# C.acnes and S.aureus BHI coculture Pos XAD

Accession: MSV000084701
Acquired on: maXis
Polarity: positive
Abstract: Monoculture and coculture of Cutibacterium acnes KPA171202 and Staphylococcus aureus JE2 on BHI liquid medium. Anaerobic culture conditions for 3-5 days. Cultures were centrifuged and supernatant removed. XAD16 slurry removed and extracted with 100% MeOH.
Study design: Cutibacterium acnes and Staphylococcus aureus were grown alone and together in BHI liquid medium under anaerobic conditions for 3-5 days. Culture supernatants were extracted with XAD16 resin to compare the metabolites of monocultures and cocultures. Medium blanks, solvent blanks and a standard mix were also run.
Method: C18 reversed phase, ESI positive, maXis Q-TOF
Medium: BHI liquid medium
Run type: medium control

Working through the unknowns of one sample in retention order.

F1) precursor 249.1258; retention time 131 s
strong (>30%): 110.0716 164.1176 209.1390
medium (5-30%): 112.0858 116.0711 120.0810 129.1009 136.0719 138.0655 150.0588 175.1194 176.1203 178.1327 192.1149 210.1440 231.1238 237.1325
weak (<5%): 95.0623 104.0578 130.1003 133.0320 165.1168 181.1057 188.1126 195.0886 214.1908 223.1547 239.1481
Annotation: Small ions: 116.0711 C5H10NO2+.

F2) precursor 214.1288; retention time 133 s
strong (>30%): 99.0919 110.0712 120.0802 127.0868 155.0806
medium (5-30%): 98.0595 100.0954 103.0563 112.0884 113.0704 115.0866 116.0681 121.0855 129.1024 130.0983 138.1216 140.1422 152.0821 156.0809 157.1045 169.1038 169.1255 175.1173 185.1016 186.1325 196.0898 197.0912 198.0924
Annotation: Ion formula probably C8H16N5O2+. The call may need more than this one scan.
Structure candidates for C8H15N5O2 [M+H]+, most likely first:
- 2-[3-[(2S)-3,6-dioxopiperazin-2-yl]propyl]guanidine, NC(N)=NCCCC1NC(=O)CNC1=O, p=30%
- none of these, p=70%
Peaks:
- 98.0595 = C5H8NO+ (loss of C3H8N4O)
- 99.0919 = C5H11N2+ (loss of C3H5N3O2)
- 110.0712 = C5H8N3+ (loss of C3H8N2O2)
- 113.0704 = C5H9N2O+ (loss of C3H7N3O)
- 115.0866 = C5H11N2O+ (loss of C3H5N3O)
- 127.0868 = C6H11N2O+ (loss of C2H5N3O)
- 129.1024 = C6H13N2O+ (loss of C2H3N3O)
- 152.0821 = C7H10N3O+ (loss of CH6N2O)
- 155.0806 = C7H11N2O2+ (loss of CH5N3)
- 175.1173 = C6H15N4O2+ (loss of C2HN)
- 185.1016 = C7H13N4O2+ (loss of CH3N)

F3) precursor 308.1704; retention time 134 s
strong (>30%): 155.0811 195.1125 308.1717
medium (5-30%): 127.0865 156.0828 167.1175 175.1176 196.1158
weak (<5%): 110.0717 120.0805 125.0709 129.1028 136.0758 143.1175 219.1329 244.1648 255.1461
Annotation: Formula candidates: C14H22N5O3+, score 0.15. Small ions: 127.0865 C6H11N2O+.

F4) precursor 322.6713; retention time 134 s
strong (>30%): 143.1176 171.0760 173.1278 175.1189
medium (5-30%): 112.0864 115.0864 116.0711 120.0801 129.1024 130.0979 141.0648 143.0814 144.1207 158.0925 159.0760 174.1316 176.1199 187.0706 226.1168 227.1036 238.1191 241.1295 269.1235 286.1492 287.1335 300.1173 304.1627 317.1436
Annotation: Small ions: 116.0711 C5H10NO2+, 115.0864 C5H11N2O+.

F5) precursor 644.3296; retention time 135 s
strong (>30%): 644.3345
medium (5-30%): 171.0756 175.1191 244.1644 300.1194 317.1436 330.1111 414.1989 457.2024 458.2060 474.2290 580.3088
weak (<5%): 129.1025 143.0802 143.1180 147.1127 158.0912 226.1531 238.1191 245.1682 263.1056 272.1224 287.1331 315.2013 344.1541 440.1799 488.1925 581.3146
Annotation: Small ions: 171.0756 C7H11N2O3+, 158.0912 C6H12N3O2+, 143.1180 C7H15N2O+, 143.0802 C6H11N2O2+, 129.1025 C6H13N2O+.

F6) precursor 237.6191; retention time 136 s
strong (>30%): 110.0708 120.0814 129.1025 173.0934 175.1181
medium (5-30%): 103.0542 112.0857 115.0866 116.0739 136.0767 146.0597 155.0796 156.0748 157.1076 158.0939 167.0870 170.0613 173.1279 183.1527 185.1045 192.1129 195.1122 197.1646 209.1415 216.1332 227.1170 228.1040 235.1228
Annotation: Not annotated.

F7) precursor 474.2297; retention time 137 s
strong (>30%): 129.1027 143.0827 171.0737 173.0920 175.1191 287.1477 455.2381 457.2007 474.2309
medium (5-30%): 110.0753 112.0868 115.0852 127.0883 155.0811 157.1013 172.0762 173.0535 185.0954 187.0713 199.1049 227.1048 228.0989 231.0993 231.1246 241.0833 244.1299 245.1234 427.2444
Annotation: Mass differences fit NH3 to 457.2007. Small ions: 157.1013 C12H13+, 129.1027 C6H13N2O+, 115.0852 C5H11N2O+.

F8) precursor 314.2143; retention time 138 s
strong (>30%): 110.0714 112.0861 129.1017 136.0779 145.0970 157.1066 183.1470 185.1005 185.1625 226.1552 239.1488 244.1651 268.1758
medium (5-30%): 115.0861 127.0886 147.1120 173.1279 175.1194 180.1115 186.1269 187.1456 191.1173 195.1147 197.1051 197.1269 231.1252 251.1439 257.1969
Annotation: Small ions: 147.1120 C6H15N2O2+, 115.0861 C5H11N2O+, 112.0861 C5H10N3+.

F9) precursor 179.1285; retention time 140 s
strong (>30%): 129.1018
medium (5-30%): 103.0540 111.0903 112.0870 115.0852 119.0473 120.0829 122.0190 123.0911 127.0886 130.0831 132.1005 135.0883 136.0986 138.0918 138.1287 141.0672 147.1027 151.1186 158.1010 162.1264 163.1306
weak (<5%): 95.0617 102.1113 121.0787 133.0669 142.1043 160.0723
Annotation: Small ions: 162.1264 C11H16N+, 123.0911 C7H11N2+.

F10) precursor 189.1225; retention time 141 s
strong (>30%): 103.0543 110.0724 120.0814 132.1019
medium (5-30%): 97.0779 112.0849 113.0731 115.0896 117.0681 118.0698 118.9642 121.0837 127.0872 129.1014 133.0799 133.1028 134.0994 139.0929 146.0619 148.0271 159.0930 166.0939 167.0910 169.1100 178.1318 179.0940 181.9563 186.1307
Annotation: Likely formula C8H16N2O3 ([M+H]+, ion C8H17N2O3+).

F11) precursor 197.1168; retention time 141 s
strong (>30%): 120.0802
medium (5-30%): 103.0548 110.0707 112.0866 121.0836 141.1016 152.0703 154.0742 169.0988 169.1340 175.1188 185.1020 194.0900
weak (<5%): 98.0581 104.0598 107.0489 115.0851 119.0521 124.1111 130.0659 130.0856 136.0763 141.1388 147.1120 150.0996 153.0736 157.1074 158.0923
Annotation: No confident match or formula.

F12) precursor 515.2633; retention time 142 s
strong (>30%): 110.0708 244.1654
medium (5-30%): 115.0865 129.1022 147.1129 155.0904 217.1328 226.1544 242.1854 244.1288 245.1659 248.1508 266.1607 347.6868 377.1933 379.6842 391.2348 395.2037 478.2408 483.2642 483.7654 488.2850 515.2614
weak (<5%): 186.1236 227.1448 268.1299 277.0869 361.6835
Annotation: Small ions: 129.1022 C6H13N2O+, 115.0865 C5H11N2O+.

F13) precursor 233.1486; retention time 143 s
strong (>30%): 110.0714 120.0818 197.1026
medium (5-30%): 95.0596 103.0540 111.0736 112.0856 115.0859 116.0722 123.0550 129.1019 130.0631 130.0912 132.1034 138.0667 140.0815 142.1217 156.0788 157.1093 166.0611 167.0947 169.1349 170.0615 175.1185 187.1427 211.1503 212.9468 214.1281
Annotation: Ion formula probably C10H21N2O4+. A better scan would help confirm this.

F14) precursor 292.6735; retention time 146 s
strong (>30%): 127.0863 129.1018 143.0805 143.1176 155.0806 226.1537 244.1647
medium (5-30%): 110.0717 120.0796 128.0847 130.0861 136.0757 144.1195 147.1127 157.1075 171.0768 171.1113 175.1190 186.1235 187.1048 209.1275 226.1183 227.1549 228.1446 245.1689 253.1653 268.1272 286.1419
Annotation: Not annotated.

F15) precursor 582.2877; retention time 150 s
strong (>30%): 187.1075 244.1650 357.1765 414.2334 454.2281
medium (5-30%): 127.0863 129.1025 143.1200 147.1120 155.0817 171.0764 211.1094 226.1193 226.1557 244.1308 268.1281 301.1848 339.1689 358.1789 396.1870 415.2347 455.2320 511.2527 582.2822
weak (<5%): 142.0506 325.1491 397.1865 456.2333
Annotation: Likely formula C25H39N7O9 ([M+H]+, ion C25H40N7O9+).
Structure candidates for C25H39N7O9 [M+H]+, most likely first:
- CC(N)C(=O)NCC(=O)N1CCCC1C(=O)N1CC(O)CC1C(=O)NCC(=O)N1CCCC1C(=O)NC(C)C(=O)O (in silico), p=16%
- none of these, p=84%
Peaks:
- 127.0863 = C6H11N2O+
- 129.1025 = C6H13N2O+
- 147.1120 = C6H15N2O2+
- 155.0817 = C7H11N2O2+
- 171.0764 = C7H11N2O3+
- 187.1075 = C8H15N2O3+
- 244.1308 = C11H14N7+
- 244.1650 = C11H22N3O3+
- 339.1689 = C20H23N2O3+
- 357.1765 = C15H25N4O6+
- 396.1870 = C17H26N5O6+ (loss of C8H14N2O3)
- 414.2334 = C18H32N5O6+ (loss of C7H8N2O3)
- 454.2281 = C20H32N5O7+ (loss of C5H8N2O2)
- 582.2822 = C25H40N7O9+ (precursor)

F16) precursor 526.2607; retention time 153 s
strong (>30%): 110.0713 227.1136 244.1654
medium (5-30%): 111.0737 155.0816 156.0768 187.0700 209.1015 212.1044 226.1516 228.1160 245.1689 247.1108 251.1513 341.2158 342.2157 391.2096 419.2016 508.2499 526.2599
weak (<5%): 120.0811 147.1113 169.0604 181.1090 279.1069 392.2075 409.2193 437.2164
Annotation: [M+H]+ of C22H35N7O8; a weak lead is CC(C)CC(NC(=O)CNC(=O)C(N)CCC(=O)O)C(=O)NC(Cc1cnc[nH]1)C(=O)NC(C)C(=O)O or something close to it. Likely class: Polypeptides.
Structure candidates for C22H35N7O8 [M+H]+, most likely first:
- CC(C)CC(NC(=O)CNC(=O)C(N)CCC(=O)O)C(=O)NC(Cc1cnc[nH]1)C(=O)NC(C)C(=O)O, p=24%
- CCC(C)C(NC(=O)CNC(=O)C(N)CCC(=O)O)C(=O)NC(Cc1cnc[nH]1)C(=O)NC(C)C(=O)O (in silico), p=3%
- none of these, p=73%
Peaks:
- 110.0713 = C5H8N3+
- 155.0816 = C7H11N2O2+
- 156.0768 = C6H10N3O2+
- 169.0604 = C7H9N2O3+
- 187.0700 = C7H11N2O4+
- 226.1516 = C6H20N5O4+
- 227.1136 = C9H15N4O3+
- 244.1654 = C11H22N3O3+
- 342.2157 = C20H28N3O2+ (loss of C2H8N4O6)
- 409.2193 = C18H29N6O5+ (loss of C4H7NO3)
- 419.2016 = C19H27N6O5+ (loss of C3H9NO3)
- 508.2499 = C22H34N7O7+ (loss of H2O)
- 526.2599 = C22H36N7O8+ (precursor)

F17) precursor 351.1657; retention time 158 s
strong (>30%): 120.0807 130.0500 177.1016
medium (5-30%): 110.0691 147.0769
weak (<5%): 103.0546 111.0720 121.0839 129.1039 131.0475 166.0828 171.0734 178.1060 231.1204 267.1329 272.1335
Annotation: [M+H]+ of C16H22N4O5; a weak lead is Gly-Phe-Gln, NCC(=O)NC(Cc1ccccc1)C(=O)NC(CCC(N)=O)C(=O)O or something close to it.
Structure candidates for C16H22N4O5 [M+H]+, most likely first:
- Gly-Phe-Gln, NCC(=O)NC(Cc1ccccc1)C(=O)NC(CCC(N)=O)C(=O)O, p=69%
- none of these, p=31%
Peaks:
- 103.0546 = C8H7+
- 130.0500 = C5H8NO3+
- 147.0769 = C5H11N2O3+
- 177.1016 = C10H13N2O+ (loss of C6H10N2O4)

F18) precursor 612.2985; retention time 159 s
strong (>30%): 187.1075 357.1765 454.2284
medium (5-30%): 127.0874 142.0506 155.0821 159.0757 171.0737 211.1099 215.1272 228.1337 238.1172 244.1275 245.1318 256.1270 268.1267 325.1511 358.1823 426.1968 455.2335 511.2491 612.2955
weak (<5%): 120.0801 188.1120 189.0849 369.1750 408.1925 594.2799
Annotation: Ion formula probably C26H42N7O10+.
Peaks:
- 159.0757 = C6H11N2O3+
- 187.1075 = C8H15N2O3+
- 228.1337 = C10H18N3O3+
- 238.1172 = C11H16N3O3+
- 244.1275 = C10H18N3O4+
- 426.1968 = C18H28N5O7+ (loss of C8H14N2O3)
- 454.2284 = C20H32N5O7+ (loss of C6H10N2O3)
- 511.2491 = C22H35N6O8+ (loss of C4H7NO2)
- 612.2955 = C26H42N7O10+ (precursor)

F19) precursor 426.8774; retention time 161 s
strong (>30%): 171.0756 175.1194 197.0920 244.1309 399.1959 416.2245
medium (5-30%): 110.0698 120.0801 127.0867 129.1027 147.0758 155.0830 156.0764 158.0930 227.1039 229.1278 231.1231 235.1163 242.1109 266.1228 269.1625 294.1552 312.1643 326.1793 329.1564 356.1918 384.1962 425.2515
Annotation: Small ions: 171.0756 C7H11N2O3+, 147.0758 C5H11N2O3+, 129.1027 C6H13N2O+, 127.0867 C6H11N2O+.
